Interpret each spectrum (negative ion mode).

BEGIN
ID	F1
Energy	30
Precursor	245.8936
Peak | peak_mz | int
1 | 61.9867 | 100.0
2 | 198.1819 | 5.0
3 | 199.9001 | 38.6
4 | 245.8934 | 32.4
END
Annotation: Tentative composition C7H2BrClNO2-. A better scan would help confirm this. Some main peaks are unassigned, so the spectrum may be mixed. Retention 132 s.

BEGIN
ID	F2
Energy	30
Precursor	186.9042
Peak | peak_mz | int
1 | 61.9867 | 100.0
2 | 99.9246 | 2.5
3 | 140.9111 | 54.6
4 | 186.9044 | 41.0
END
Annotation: Reads as inorganic or metal-containing ion. (p = 0.80). Retention 134 s.

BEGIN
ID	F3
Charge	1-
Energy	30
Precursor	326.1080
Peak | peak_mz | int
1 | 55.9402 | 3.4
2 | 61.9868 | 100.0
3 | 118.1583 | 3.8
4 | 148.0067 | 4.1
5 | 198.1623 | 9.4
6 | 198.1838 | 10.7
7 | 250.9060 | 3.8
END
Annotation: Ranked ion formulas (unconfirmed): C11H20NO10-, score 0.41. Retention 135 s.

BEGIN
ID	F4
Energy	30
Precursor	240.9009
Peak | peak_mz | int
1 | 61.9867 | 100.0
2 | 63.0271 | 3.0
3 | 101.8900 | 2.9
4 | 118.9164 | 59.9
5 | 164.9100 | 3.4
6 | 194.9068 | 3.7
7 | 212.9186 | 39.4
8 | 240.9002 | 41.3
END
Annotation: Reads as inorganic or metal-containing ion. (p = 0.80). Retention 136 s.

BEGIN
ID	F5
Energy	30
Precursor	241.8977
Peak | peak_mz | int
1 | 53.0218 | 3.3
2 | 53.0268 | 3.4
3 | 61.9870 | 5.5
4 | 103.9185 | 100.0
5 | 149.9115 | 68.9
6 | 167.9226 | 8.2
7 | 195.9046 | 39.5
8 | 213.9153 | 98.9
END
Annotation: Reads as inorganic or metal-containing ion. (p = 0.80). Retention 137 s.

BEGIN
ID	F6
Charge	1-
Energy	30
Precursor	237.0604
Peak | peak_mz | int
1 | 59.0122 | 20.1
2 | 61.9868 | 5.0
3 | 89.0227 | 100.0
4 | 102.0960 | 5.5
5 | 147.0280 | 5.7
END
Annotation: Tentative composition C8H13O8-. (p = 0.83). Retention 143 s.
Peak formulas, by exact mass: m/z 59.0122 C2H3O2- | m/z 89.0227 C3H5O3- | m/z 147.0280 C5H7O5- (C3H6O3 lost)

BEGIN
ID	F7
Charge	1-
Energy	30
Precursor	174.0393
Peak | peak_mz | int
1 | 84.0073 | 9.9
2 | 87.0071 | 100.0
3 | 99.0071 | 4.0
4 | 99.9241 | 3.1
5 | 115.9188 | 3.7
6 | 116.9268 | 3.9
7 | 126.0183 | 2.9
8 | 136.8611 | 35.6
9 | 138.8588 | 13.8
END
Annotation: Tentative composition C6H8NO5-. (p = 0.67). Retention 150 s.
Peak formulas, by exact mass: m/z 84.0073 C3H2NO2- (C3H6O3 lost) | m/z 87.0071 C3H3O3- (C3H5NO2 lost) | m/z 99.0071 C4H3O3- (C2H5NO2 lost)

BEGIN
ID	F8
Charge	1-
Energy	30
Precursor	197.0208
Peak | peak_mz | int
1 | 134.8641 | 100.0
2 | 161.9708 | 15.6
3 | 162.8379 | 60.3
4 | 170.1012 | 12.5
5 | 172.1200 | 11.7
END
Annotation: Reads as inorganic or metal-containing ion. (p = 0.65). Retention 160 s.

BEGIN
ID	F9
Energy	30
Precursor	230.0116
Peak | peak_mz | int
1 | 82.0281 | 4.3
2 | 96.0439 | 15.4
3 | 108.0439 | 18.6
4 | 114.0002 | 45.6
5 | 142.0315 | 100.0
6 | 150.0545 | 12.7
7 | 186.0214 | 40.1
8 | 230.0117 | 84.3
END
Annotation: [M-H]- of C8H9NO5S; best candidate, uncertain: O=C(O)C1CSC2(C(=O)O)CCC(=O)N12. (p = 0.54). Retention 177 s.
Peak formulas, by exact mass: m/z 82.0281 C4H4NO- | m/z 96.0439 C5H6NO- | m/z 108.0439 C6H6NO- | m/z 114.0002 C4H4NOS- | m/z 142.0315 C6H8NOS- (C2O4 lost) | m/z 150.0545 C8H8NO2- (SO3 lost) | m/z 186.0214 C7H8NO3S- (CO2 lost) | m/z 230.0117 precursor
Ranked candidates for C8H9NO5S [M-H]-: O=C(O)C1CSC2(C(=O)O)CCC(=O)N12 0.54 | none of these 0.46

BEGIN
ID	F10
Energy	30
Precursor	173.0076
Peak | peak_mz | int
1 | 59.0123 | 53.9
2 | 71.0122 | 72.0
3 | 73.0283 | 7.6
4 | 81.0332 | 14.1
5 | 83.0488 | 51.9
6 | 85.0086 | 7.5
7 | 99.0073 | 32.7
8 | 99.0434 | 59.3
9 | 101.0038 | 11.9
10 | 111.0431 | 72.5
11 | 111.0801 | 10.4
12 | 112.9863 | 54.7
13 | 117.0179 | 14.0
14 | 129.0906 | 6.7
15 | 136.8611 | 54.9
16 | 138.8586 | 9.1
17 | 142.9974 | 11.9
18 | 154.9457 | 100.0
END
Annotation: Ion formula C6H5O6-; adduct and structure open. Some main peaks are unassigned, so the spectrum may be mixed. The spectrum may be mixed. Retention 179 s.

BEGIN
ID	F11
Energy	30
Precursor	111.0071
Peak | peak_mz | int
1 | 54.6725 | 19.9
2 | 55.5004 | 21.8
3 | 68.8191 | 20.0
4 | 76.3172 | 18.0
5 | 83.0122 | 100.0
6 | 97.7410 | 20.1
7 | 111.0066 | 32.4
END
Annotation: Ion formula C5H3O3-; adduct and structure open. May be an in-source fragment. (p = 0.95). Retention 198 s.
Peak formulas, by exact mass: m/z 83.0122 C4H3O2- (CO lost) | m/z 111.0066 precursor

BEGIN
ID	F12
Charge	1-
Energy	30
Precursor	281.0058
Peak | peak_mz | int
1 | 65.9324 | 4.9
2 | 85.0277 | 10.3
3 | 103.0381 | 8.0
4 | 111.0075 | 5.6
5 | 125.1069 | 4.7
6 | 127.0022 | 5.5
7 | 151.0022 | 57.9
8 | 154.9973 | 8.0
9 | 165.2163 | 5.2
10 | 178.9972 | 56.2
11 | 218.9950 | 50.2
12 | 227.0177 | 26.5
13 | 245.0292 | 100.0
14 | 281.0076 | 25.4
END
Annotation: Losses from the precursor: HCl to 245.0292. Small ions: 103.0381 C4H7O3-. Ranked ion formulas (unconfirmed): C9H10ClO8-, score 0.36. Retention 208 s.

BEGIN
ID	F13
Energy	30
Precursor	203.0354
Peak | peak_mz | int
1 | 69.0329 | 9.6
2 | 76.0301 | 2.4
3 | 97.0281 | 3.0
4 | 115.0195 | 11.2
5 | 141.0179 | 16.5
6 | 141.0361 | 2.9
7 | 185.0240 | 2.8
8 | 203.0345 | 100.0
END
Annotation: Losses from the precursor: H2O to 185.0240. Ranked ion formulas (unconfirmed): C8H11O4S-, score 0.57; C11H7O4-, score 0.43. The first would be C8H12O4S as [M-H]-. Under C8H11O4S-: main product ions: 185.0240 C8H9O3S-, 141.0361 C7H9OS-, 141.0179 C6H5O4-, 97.0281 C5H5O2-, 69.0329 C4H5O-. Retention 209 s.

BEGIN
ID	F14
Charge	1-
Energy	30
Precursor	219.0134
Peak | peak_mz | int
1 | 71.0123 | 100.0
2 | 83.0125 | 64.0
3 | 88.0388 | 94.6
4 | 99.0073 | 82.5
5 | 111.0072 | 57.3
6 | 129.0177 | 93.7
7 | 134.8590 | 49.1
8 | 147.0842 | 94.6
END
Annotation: Tentative composition C7H7O8-. (p = 0.64). Retention 211 s.
Peak formulas, by exact mass: m/z 71.0123 C3H3O2- | m/z 83.0125 C4H3O2- | m/z 99.0073 C4H3O3- | m/z 111.0072 C5H3O3- | m/z 129.0177 C5H5O4- (C2H2O4 lost)

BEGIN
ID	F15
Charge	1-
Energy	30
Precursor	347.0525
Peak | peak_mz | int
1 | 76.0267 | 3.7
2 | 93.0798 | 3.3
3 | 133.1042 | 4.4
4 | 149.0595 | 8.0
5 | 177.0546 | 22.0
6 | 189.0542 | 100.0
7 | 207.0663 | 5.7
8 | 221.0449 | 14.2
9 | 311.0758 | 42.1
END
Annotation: Tentative composition C14H16ClO8-. (p = 0.69). Retention 217 s.
Peak formulas, by exact mass: m/z 149.0595 C9H9O2- | m/z 177.0546 C10H9O3- | m/z 189.0542 C11H9O3- | m/z 207.0663 C11H11O4- | m/z 221.0449 C11H9O5- | m/z 311.0758 C14H15O8- (HCl lost)

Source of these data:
Source: Homo sapiens
Mass spectrometer: Thermo Q Exactive Plus Orbitrap
Time: time point 5
Method: HILIC, negative mode
Material: jejunum lumen supernatant
Run details: factor: Time point 5
Data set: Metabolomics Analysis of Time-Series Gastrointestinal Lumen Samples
